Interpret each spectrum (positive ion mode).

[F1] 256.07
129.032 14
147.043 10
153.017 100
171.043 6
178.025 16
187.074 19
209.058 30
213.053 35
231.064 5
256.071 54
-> Likely metal adduct ion.

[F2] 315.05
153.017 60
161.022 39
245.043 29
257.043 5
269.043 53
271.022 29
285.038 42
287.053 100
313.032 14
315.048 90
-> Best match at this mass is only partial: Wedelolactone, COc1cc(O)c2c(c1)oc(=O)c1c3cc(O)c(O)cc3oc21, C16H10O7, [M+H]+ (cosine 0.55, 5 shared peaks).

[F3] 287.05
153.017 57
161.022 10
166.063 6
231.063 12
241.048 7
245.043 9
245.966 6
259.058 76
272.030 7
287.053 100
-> No confident match or formula.

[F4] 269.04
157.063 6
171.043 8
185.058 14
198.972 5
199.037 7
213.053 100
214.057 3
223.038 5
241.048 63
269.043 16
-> Unassigned.

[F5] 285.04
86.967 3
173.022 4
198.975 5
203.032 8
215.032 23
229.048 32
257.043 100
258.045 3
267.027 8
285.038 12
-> Not annotated.

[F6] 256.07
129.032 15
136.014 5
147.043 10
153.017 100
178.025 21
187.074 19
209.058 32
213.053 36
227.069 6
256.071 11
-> Likely metal adduct ion.

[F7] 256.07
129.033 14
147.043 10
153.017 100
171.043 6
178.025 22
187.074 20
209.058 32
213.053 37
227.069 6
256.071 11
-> Likely metal adduct ion.

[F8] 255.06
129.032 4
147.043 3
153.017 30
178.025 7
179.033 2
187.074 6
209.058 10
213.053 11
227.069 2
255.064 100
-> Not annotated.

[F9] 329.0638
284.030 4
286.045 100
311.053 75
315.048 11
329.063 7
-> Unassigned.

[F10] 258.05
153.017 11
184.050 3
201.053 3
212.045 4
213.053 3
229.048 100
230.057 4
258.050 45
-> No annotation.

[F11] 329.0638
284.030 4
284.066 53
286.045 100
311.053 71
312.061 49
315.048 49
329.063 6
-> No annotation.

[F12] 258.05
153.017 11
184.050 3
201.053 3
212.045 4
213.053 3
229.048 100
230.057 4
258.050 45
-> No confident match or formula.

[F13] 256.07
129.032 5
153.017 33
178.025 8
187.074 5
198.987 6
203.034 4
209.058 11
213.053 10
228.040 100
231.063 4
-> No confident match or formula.

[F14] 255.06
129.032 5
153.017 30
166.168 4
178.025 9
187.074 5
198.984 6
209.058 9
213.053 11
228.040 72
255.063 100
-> Unassigned.

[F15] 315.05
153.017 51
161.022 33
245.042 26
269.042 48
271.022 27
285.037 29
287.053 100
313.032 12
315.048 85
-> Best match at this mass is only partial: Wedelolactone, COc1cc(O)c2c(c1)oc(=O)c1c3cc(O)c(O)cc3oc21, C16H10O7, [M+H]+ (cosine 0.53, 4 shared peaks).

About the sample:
Instrument: LTQ Orbitrap
Run type: standard
Material: polyphenol standard compound
Extract: 75% methanol with 0.1% formic acid
Study: MSn study of polyphenol standards
